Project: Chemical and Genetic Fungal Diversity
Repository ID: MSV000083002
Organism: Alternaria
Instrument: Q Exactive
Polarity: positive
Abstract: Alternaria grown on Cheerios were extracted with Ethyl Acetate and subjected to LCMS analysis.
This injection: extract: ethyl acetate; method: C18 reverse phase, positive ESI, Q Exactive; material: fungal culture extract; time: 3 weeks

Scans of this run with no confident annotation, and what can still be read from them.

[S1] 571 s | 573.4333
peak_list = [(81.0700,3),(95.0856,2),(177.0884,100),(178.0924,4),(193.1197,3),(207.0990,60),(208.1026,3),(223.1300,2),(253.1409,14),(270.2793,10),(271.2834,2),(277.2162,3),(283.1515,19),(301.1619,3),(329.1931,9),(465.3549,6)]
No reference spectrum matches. No formula scored well.

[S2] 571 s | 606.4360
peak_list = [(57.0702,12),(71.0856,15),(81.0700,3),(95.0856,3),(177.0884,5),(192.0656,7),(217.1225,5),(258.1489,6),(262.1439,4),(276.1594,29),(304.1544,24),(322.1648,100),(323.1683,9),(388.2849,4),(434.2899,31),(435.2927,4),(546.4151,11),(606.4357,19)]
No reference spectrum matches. Candidate ion formulas, none certain: C35H60NO7+ 0.73. Under C35H60NO7+: fragments: 546.4151 C33H56NO5+, 434.2899 C25H40NO5+, 322.1648 C17H24NO5+, 304.1544 C17H22NO4+, 276.1594 C16H22NO3+, 258.1489 C16H20NO2+, 217.1225 C14H17O2+, 192.0656 C10H10NO3+, 71.0856 C5H11+, 57.0702 C4H9+. Precursor loses C2H4O2 to 546.4151.

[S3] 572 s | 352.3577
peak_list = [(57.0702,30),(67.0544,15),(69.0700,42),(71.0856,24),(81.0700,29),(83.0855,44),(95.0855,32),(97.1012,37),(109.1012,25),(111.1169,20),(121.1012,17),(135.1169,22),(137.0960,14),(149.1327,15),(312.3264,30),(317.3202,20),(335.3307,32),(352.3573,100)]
Ion C23H46NO+, likely [M+H]+ of C23H45NO; structure open.
Fragment ions: 57.0702 C4H9+ | 67.0544 C5H7+ | 69.0700 C5H9+ | 71.0856 C5H11+ | 81.0700 C6H9+ | 83.0855 C6H11+ | 95.0855 C7H11+ | 97.1012 C7H13+ | 109.1012 C8H13+ | 111.1169 C8H15+ | 135.1169 C10H15+ | 137.0960 C9H13O+ | 149.1327 C11H17+ | 312.3264 C20H42NO+ loss of C3H4 | 317.3202 C23H41+ loss of H2O + NH3 | 335.3307 C23H43O+ loss of NH3 | 352.3573 C23H46NO+ precursor

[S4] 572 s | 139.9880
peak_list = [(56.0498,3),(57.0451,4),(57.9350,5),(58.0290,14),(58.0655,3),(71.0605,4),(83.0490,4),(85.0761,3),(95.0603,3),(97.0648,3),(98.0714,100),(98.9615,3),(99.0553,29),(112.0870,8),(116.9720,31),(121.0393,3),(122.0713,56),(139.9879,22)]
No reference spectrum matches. No formula scored well.

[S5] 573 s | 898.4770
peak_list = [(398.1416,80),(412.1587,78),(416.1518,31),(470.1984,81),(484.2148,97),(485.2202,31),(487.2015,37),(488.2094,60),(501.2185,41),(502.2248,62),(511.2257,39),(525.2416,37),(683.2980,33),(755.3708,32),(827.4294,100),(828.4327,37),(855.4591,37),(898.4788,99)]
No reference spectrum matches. No formula scored well.

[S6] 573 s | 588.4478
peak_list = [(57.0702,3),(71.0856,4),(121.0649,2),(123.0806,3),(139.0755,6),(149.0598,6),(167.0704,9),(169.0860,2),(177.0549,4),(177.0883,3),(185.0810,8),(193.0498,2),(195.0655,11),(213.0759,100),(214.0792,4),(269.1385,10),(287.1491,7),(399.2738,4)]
Ion C32H62NO8+, likely [M+NH4]+ of C32H58O8; structure open.
Possible structures for C32H58O8 [M+NH4]+ (probability): 0.27 tris(2-ethylhexyl) 2-acetyloxypropane-1,2,3-tricarboxylate, CCCCC(CC)COC(=O)CC(CC(=O)OCC(CC)CCCC)(OC(C)=O)C(=O)OCC(CC)CCCC | 0.73 something else
Fragment ions: 71.0856 C5H11+ | 139.0755 C8H11O2+ | 149.0598 C9H9O2+ | 167.0704 C9H11O3+ | 177.0549 C10H9O3+ | 185.0810 C9H13O4+ | 195.0655 C10H11O4+ | 213.0759 C10H13O5+ | 269.1385 C14H21O5+ | 287.1491 C14H23O6+ | 399.2738 C22H39O6+

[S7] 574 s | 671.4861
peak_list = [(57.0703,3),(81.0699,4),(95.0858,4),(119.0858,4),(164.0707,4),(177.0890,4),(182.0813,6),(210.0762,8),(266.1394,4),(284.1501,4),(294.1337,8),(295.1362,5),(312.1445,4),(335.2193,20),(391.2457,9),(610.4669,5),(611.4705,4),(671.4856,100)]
Best ion formula, uncertain: C39H68NaO7+.
Fragment ions: 57.0703 C4H9+ | 81.0699 C6H9+ | 95.0858 C7H11+ | 119.0858 C9H11+ | 177.0890 C9H14NaO2+ | 335.2193 C18H32NaO4+ | 391.2457 C21H36NaO5+ | 671.4856 C39H68NaO7+ precursor

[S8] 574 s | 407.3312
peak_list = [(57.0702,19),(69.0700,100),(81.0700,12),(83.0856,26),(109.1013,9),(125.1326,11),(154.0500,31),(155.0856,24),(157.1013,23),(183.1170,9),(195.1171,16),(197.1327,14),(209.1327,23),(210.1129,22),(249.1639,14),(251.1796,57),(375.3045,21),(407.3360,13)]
Best ion formula, uncertain: C29H43O+.
Possible structures for C29H46O3 [M+H-2H2O]+ (probability): 0.17 COC1C=C2C(=CCC3(C)C2CCC3C(C)C=CC(C)C(C)C)C2(C)CCC(O)CC12O | 0.83 something else
Fragment ions: 57.0702 C4H9+ | 69.0700 C5H9+ | 81.0700 C6H9+ | 83.0856 C6H11+ | 109.1013 C8H13+ | 125.1326 C9H17+ | 155.0856 C12H11+ | 157.1013 C12H13+ | 183.1170 C14H15+ | 195.1171 C15H15+ | 197.1327 C15H17+ | 209.1327 C16H17+ | 249.1639 C19H21+ | 251.1796 C19H23+ | 375.3045 C28H39+ loss of CH4O | 407.3360 C29H43O+ precursor

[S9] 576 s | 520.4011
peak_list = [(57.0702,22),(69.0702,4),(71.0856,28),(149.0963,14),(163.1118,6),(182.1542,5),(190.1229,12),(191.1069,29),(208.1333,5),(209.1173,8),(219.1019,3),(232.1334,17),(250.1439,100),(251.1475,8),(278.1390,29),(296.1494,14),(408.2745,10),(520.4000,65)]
Best ion formula, uncertain: C31H54NO5+.
Fragment ions: 57.0702 C4H9+ | 71.0856 C5H11+ | 149.0963 C10H13O+ | 163.1118 C11H15O+ | 182.1542 C11H20NO+ | 190.1229 C12H16NO+ | 191.1069 C12H15O2+ | 208.1333 C12H18NO2+ | 209.1173 C12H17O3+ | 232.1334 C14H18NO2+ | 250.1439 C14H20NO3+ | 278.1390 C15H20NO4+ | 296.1494 C15H22NO5+ | 408.2745 C23H38NO5+ | 520.4000 C31H54NO5+ precursor

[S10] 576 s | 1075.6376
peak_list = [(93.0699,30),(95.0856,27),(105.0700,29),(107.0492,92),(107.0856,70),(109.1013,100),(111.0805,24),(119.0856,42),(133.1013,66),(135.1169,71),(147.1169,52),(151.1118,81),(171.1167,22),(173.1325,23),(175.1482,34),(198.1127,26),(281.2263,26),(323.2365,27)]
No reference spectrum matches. No formula scored well. Low-mass fragments fit 173.1325 C13H17+, 171.1167 C13H15+, 151.1118 C10H15O+, 147.1169 C11H15+, 135.1169 C10H15+, 133.1013 C10H13+, 119.0856 C9H11+, 111.0805 C7H11O+, 109.1013 C8H13+, 107.0856 C8H11+, 107.0492 C7H7O+, 105.0700 C8H9+, 95.0856 C7H11+, 93.0699 C7H9+.

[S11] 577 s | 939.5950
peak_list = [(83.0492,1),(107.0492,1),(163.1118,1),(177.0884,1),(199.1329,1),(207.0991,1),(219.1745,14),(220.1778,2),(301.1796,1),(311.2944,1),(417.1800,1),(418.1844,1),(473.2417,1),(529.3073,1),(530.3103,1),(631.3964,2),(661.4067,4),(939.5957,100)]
[M+Na]+ of C56H84O10; best candidate, uncertain: CC(C)(C)c1cc(CCC(=O)OCC(CO)(COC(=O)CCc2cc(C(C)(C)C)c(O)c(C(C)(C)C)c2)COC(=O)CCc2cc(C(C)(C)C)c(O)c(C(C)(C)C)c2)cc(C(C)(C)C)c1O.
Possible structures for C56H84O10 [M+Na]+ (probability): 0.56 CC(C)(C)c1cc(CCC(=O)OCC(CO)(COC(=O)CCc2cc(C(C)(C)C)c(O)c(C(C)(C)C)c2)COC(=O)CCc2cc(C(C)(C)C)c(O)c(C(C)(C)C)c2)cc(C(C)(C)C)c1O | 0.44 something else
Fragment ions: 83.0492 C5H7O+ | 107.0492 C7H7O+ | 163.1118 C11H15O+ | 177.0884 C9H14NaO2+ | 199.1329 C11H19O3+ | 207.0991 C10H16NaO3+ | 219.1745 C15H23O+ | 301.1796 C19H25O3+ | 311.2944 C20H39O2+ | 529.3073 C36H42NaO2+ | 631.3964 C38H56NaO6+ | 661.4067 C39H58NaO7+ | 939.5957 C56H84NaO10+ precursor

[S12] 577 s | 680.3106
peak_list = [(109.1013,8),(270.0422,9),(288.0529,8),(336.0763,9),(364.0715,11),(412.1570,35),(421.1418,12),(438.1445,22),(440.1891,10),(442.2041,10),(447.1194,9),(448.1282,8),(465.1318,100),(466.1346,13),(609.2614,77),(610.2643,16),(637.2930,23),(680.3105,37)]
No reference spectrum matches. No formula scored well. Low-mass fragments fit 109.1013 C8H13+.

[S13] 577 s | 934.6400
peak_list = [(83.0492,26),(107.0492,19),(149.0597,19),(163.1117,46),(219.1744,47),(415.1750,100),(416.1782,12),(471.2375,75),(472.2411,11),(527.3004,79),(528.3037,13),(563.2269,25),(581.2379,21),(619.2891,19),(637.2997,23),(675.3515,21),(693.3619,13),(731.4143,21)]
[M+NH4]+ of C56H84O10, probably CC(C)(C)c1cc(CCC(=O)OCC(CO)(COC(=O)CCc2cc(C(C)(C)C)c(O)c(C(C)(C)C)c2)COC(=O)CCc2cc(C(C)(C)C)c(O)c(C(C)(C)C)c2)cc(C(C)(C)C)c1O.
Possible structures for C56H84O10 [M+NH4]+ (probability): 0.75 CC(C)(C)c1cc(CCC(=O)OCC(CO)(COC(=O)CCc2cc(C(C)(C)C)c(O)c(C(C)(C)C)c2)COC(=O)CCc2cc(C(C)(C)C)c(O)c(C(C)(C)C)c2)cc(C(C)(C)C)c1O | 0.25 something else
Fragment ions: 83.0492 C5H7O+ | 107.0492 C7H7O+ hydroxybenzyl | 149.0597 C9H9O2+ | 163.1117 C11H15O+ | 219.1744 C15H23O+ | 415.1750 C23H27O7+ | 471.2375 C27H35O7+ | 527.3004 C31H43O7+ | 581.2379 C32H37O10+ | 637.2997 C36H45O10+ | 693.3619 C40H53O10+

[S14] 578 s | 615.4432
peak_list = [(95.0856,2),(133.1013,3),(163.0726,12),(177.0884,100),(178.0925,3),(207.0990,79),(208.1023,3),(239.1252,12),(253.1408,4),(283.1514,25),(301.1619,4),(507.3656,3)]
Best ion formula, uncertain: C30H59N6O7+.
Fragment ions: 163.0726 C6H7N6+ | 177.0884 C7H9N6+ | 207.0990 C8H11N6O+ | 239.1252 C9H15N6O2+ | 253.1408 C10H17N6O2+ | 283.1514 C11H19N6O3+

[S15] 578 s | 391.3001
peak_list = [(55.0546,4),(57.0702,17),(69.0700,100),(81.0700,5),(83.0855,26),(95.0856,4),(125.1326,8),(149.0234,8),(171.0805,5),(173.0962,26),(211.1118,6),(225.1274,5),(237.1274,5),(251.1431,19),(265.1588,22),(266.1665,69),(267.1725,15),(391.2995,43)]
Best ion formula, uncertain: C28H39O+. Another ion of the same compound would help confirm this.
Fragment ions: 55.0546 C4H7+ | 57.0702 C4H9+ | 69.0700 C5H9+ | 81.0700 C6H9+ | 83.0855 C6H11+ | 125.1326 C9H17+ | 171.0805 C12H11O+ | 173.0962 C12H13O+ | 211.1118 C15H15O+ | 225.1274 C16H17O+ | 237.1274 C17H17O+ | 251.1431 C18H19O+ | 265.1588 C19H21O+ | 266.1665 C19H22O+• | 391.2995 C28H39O+ precursor
